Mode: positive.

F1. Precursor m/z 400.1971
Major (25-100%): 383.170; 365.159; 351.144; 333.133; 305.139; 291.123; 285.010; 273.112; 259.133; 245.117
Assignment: No formula scored well. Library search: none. Elutes at 449 s.

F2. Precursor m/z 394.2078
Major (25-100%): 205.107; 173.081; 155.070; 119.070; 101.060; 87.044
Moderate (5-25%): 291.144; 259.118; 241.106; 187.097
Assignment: By mass alone: 155.070 C8H11O3+, 101.060 C5H9O2+, 87.044 C4H7O2+. No formula scored well. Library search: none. Elutes at 450 s.

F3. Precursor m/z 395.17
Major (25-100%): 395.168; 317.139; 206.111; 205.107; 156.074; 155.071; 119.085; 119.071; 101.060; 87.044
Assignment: By mass alone: 155.071 C8H11O3+, 101.060 C5H9O2+, 87.044 C4H7O2+. No formula scored well. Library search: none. Elutes at 450 s.

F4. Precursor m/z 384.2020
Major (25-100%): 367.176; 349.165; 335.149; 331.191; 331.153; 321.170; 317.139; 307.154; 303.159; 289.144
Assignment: No formula scored well. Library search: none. Elutes at 450 s.

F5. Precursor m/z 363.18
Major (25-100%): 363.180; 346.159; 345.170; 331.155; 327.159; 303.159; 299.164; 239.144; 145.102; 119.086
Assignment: By mass alone: 145.102 C11H13+, 119.086 C9H11+. No formula scored well. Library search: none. Elutes at 451 s.

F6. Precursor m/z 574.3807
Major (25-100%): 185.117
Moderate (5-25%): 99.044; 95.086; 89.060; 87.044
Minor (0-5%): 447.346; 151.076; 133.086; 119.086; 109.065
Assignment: By mass alone: 99.044 C5H7O2+, 95.086 C7H11+, 89.060 C4H9O2+. No formula scored well. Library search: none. Elutes at 452 s.

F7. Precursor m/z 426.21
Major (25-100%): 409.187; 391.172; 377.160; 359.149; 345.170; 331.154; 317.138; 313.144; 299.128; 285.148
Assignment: No formula scored well. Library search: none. Elutes at 453 s.

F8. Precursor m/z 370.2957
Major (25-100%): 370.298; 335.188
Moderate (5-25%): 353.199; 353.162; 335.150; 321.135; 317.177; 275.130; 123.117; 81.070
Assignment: By mass alone: 123.117 C9H15+, 81.070 C6H9+. No formula scored well. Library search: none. Elutes at 457 s.

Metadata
Source given for the study: environmental samples
Mass spectrometer: Q Exactive
Study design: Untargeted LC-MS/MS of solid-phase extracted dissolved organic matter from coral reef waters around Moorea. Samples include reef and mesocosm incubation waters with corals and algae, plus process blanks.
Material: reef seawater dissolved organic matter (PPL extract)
Setting: coral reef, Moorea
Extract: solid-phase extraction (PPL)
Title: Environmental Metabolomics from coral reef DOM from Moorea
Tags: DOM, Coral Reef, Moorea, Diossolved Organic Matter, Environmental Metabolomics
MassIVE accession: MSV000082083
